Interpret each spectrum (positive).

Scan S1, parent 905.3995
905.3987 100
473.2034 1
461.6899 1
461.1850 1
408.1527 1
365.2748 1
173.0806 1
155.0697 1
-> C40H66NaO21+; most likely C40H66O21 as [M+Na]+. No structure assigned. This ion alone may not settle the call. Confidence 0.77. It comes off at 6.0 min.

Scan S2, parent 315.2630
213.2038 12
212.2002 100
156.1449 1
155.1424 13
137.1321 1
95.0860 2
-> Assigned ions: 212.2002 C13H26NO+, 155.1424 C10H19O+. [M+H]+ of C17H34N2O3; best candidate, uncertain: 2-[3-(decanoylamino)propyl-dimethylazaniumyl]acetate, CCCCCCCCCC(=O)NCCC[N+](C)(C)CC(=O)[O-]. Confidence 0.54. It comes off at 5.1 min.
Structure candidates for C17H34N2O3 [M+H]+, most likely first: 2-[3-(decanoylamino)propyl-dimethylazaniumyl]acetate, CCCCCCCCCC(=O)NCCC[N+](C)(C)CC(=O)[O-] 0.54; none of these 0.46

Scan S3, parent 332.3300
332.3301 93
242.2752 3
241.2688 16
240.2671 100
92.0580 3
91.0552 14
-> [M]+ of C23H42N; a weak lead is dodecyl-[(4-ethylphenyl)methyl]-dimethylazanium, CCCCCCCCCCCC[N+](C)(C)Cc1ccc(CC)cc1 or something close to it. This scan alone may not settle the call. Confidence 0.54. It comes off at 8.1 min.
Structure candidates for C23H42N [M]+, most likely first: dodecyl-[(4-ethylphenyl)methyl]-dimethylazanium, CCCCCCCCCCCC[N+](C)(C)Cc1ccc(CC)cc1 0.54; none of these 0.46

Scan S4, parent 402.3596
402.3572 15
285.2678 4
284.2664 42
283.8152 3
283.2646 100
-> [M]+ of C23H48NO4; probably 2-hexadecanoyloxyethyl-bis(2-hydroxyethyl)-methylazanium, CCCCCCCCCCCCCCCC(=O)OCC[N+](C)(CCO)CCO or a near isomer. Confidence 0.70. It comes off at 7.9 min.
Structure candidates, most likely first: 2-hexadecanoyloxyethyl-bis(2-hydroxyethyl)-methylazanium, CCCCCCCCCCCCCCCC(=O)OCC[N+](C)(CCO)CCO as [M]+ 0.70; 2-[2-[2-(methylamino)ethoxy]ethoxy]ethyl hexadecanoate, CCCCCCCCCCCCCCCC(=O)OCCOCCOCCNC as [M+H]+ 0.03; none of these 0.27

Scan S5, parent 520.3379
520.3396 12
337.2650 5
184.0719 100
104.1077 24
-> Tentatively the lipid LPC 18:2 (C26H50NO7P, [M+H]+). Confidence 0.66. It comes off at 7.3 min.

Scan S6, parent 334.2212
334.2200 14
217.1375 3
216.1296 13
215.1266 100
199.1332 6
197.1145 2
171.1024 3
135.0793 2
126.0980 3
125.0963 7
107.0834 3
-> Tentative formulas, best first: C16H32NO6+, score 0.52. Under C16H32NO6+: peaks explained: 215.1266 C11H19O4+, 199.1332 C11H19O3+, 125.0963 C8H13O+. It comes off at 3.2 min.

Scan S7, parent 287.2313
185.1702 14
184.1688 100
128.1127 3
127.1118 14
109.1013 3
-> Likely carboxymethyl-dimethyl-[3-(octanoylamino)propyl]azanium, CCCCCCCC(=O)NCCC[N+](C)(C)CC(=O)[O-] (C15H30N2O3, [M+H]+). Confidence 0.82. It comes off at 4.0 min.
Structure candidates for C15H30N2O3 [M+H]+, most likely first: carboxymethyl-dimethyl-[3-(octanoylamino)propyl]azanium, CCCCCCCC(=O)NCCC[N+](C)(C)CC(=O)[O-] 0.82; none of these 0.18

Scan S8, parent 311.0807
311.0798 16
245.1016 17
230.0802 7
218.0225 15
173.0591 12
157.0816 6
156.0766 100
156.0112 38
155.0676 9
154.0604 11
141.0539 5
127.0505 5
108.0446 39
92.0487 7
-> Fragment formulas: 245.1016 C12H13N4O2+, 156.0766 C6H10N3O2+, 156.0112 C6H6NO2S+, 108.0446 C6H6NO+. Likely Sulfadimethoxine, COc1cc(NS(=O)(=O)c2ccc(N)cc2)nc(OC)n1 (C12H14N4O4S, [M+H]+). Likely class: Benzene and substituted derivatives. Confidence 0.78. It comes off at 4.3 min.
Structure candidates for C12H14N4O4S [M+H]+, most likely first: Sulfadimethoxine, COc1cc(NS(=O)(=O)c2ccc(N)cc2)nc(OC)n1 0.78; sulphamoprine, COc1cc(OC)nc(NS(=O)(=O)c2ccc(N)cc2)n1 0.09; Sulfadoxine, COc1ncnc(NS(=O)(=O)c2ccc(N)cc2)c1OC 0.05; none of these 0.08

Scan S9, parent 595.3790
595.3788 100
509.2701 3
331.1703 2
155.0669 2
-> Best ion formula, uncertain: C33H55O9+. This scan alone may not settle the call. It comes off at 8.2 min.

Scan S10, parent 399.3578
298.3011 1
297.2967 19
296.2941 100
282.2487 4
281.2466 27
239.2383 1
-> Peaks explained: 296.2941 C19H38NO+, 281.2466 C18H33O2+. [M+H]+ of C23H46N2O3; probably pendecamaine, CCCCCCCCCCCCCCCC(=O)NCCC[N+](C)(C)CC(=O)[O-] or a near isomer. Confidence 0.81. It comes off at 7.5 min.
Structure candidates for C23H46N2O3 [M+H]+, most likely first: pendecamaine, CCCCCCCCCCCCCCCC(=O)NCCC[N+](C)(C)CC(=O)[O-] 0.81; none of these 0.19

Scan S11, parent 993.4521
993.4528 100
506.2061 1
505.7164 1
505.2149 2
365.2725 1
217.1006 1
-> Best ion formula, uncertain: C44H74NaO23+. This ion alone may not settle the call. Confidence 0.82. It comes off at 6.0 min.

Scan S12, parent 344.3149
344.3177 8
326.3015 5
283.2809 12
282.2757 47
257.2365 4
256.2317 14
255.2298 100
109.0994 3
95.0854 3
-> Fragments: 326.3015 C20H40NO2+, 282.2757 C18H36NO+, 255.2298 C16H31O2+. Best ion formula, uncertain: C20H42NO3+. Confidence 0.74. It comes off at 7.4 min.

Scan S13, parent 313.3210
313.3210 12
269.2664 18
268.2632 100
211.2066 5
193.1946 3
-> Fragment formulas: 268.2632 C17H34NO+, 211.2066 C14H27O+. [M+H]+ of C19H40N2O; probably N-[3-(dimethylamino)propyl]tetradecanamide, CCCCCCCCCCCCCC(=O)NCCCN(C)C or a near isomer. Confidence 0.81. It comes off at 6.9 min.
Structure candidates for C19H40N2O [M+H]+, most likely first: N-[3-(dimethylamino)propyl]tetradecanamide, CCCCCCCCCCCCCC(=O)NCCCN(C)C 0.81; none of these 0.19

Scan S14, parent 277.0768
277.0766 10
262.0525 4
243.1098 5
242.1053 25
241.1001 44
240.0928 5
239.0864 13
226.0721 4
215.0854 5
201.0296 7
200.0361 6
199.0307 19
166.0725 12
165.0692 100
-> Assigned ions: 241.1001 C19H13+, 215.0854 C17H11+, 199.0307 C13H8Cl+, 165.0692 C13H9+. Likely (2-Chlorophenyl)diphenylmethanol, OC(c1ccccc1)(c1ccccc1)c1ccccc1Cl (C19H15ClO, [M+H-H2O]+). Confidence 0.76. It comes off at 5.5 min.
Structure candidates for C19H15ClO [M+H-H2O]+, most likely first: (2-Chlorophenyl)diphenylmethanol, OC(c1ccccc1)(c1ccccc1)c1ccccc1Cl 0.76; none of these 0.24

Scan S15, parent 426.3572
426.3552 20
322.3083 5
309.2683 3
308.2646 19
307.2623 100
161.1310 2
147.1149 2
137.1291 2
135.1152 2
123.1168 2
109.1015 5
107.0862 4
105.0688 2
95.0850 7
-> Tentative formulas, best first: C25H48NO4+, score 0.70. The first would be C25H47NO4 as [M+H]+. It comes off at 7.7 min.

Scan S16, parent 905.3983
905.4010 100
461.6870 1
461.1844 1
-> C40H66NaO21+; most likely C40H66O21 as [M+Na]+. No structure assigned. This ion alone may not settle the call. Confidence 0.78. It comes off at 5.9 min.

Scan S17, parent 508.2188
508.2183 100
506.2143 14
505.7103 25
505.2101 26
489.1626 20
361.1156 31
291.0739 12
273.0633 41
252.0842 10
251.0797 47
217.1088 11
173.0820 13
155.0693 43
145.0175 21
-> Tentative formulas, best first: C25H34NO10+, score 0.13. It comes off at 6.0 min.

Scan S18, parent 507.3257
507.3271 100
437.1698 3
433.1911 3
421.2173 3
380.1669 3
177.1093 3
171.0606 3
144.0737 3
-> Best ion formula, uncertain: C29H47O7+. This scan alone may not settle the call. It comes off at 8.2 min.

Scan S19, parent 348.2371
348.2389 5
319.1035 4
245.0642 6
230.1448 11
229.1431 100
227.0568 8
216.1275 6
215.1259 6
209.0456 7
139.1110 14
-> Peaks explained: 229.1431 C12H21O4+, 215.1259 C11H19O4+, 139.1110 C9H15O+. Best ion formula, uncertain: C17H34NO6+. Confidence 0.67. It comes off at 3.8 min.

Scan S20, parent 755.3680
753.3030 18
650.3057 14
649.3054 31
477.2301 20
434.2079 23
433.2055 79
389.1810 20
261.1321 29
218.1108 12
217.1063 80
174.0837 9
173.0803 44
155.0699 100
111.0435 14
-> Fragment formulas: 217.1063 C10H17O5+, 155.0699 C8H11O3+. C34H59O18+; most likely C34H58O18 as [M+H]+. No structure assigned. Confidence 0.71. It comes off at 5.4 min.

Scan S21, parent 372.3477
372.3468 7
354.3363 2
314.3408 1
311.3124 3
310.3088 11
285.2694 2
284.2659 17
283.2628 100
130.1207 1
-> C22H46NO3+; most likely C22H45NO3 as [M+H]+. No structure assigned. Confidence 0.82. It comes off at 8.1 min.
Structure candidates for C22H46NO3 [M]+, most likely first: 2-hexadecanoyloxyethyl-(2-hydroxyethyl)-dimethylazanium, CCCCCCCCCCCCCCCC(=O)OCC[N+](C)(C)CCO 0.11; none of these 0.89

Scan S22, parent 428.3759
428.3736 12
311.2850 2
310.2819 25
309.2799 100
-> [M]+ of C25H50NO4; a weak lead is CCCCCCCCC=CCCCCCCCC(=O)OCC[N+](C)(CCO)CCO or something close to it. Confidence 0.59. It comes off at 8.1 min.
Structure candidates for C25H50NO4 [M]+, most likely first: CCCCCCCCC=CCCCCCCCC(=O)OCC[N+](C)(CCO)CCO 0.59; none of these 0.41

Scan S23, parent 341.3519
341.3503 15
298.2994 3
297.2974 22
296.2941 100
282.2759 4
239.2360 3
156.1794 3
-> [M+H]+ of C21H44N2O; probably N-[3-(dimethylamino)propyl]hexadecanamide, CCCCCCCCCCCCCCCC(=O)NCCCN(C)C or a near isomer. Likely class: Fatty Acyls. Confidence 0.71. It comes off at 7.7 min.
Structure candidates for C21H44N2O [M+H]+, most likely first: N-[3-(dimethylamino)propyl]hexadecanamide, CCCCCCCCCCCCCCCC(=O)NCCCN(C)C 0.71; none of these 0.29

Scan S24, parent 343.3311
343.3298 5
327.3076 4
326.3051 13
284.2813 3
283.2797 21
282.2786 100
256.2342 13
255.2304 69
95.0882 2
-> C20H43N2O2+; most likely C20H42N2O2 as [M+H]+. No structure assigned. Confidence 0.97. It comes off at 7.4 min.
Structure candidates for C20H42N2O2 [M+H]+, most likely first: N-[2-(2-hydroxyethylamino)ethyl]hexadecanamide, CCCCCCCCCCCCCCCC(=O)NCCNCCO 0.30; CCCCCCCCCCCCCCCC(=O)N(CCN)CCO (in silico) 0.09; none of these 0.61

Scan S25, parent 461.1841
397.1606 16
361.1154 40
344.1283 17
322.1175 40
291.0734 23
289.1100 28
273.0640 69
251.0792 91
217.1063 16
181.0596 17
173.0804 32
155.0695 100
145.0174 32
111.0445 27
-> Tentative formulas, best first: C22H29N4O5S+, score 0.10. It comes off at 5.9 min.

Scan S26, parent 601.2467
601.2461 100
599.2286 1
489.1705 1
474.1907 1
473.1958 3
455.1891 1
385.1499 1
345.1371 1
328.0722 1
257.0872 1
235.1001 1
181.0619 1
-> Best ion formula, uncertain: C26H42NaO14+. This ion alone may not settle the call. Confidence 0.71. It comes off at 5.2 min.

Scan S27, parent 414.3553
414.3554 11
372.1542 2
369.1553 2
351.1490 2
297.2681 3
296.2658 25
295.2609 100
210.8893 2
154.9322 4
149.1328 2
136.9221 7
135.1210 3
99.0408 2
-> Best ion formula, uncertain: C24H48NO4+. Confidence 0.78. It comes off at 7.8 min.
Structure candidates for C24H48NO4 [M]+, most likely first: 2-(3-acetyloxyheptadecanoyloxy)ethyl-trimethylazanium, CCCCCCCCCCCCCCC(CC(=O)OCC[N+](C)(C)C)OC(C)=O 0.12; none of these 0.88

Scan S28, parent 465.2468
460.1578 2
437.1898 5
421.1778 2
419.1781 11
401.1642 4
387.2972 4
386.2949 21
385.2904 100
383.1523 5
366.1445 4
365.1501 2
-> [M+Na]+ of C20H42O8S; a weak lead is CCCCCCCCCCCCOCCOCCOCCOCCOS(=O)(=O)O or something close to it. Confidence 0.66. It comes off at 7.6 min.
Structure candidates for C20H42O8S [M+Na]+, most likely first: CCCCCCCCCCCCOCCOCCOCCOCCOS(=O)(=O)O 0.66; none of these 0.34

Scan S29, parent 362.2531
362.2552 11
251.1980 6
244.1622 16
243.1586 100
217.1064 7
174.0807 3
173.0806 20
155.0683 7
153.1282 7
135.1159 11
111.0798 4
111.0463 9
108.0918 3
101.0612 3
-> Tentative formulas, best first: C18H36NO6+, score 0.57. It comes off at 4.2 min.

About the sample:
Study organism: Homo sapiens
Instrument: maXis
Preparation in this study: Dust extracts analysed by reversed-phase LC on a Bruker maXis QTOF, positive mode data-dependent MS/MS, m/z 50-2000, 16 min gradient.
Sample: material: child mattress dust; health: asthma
Data set: Mattress Dust
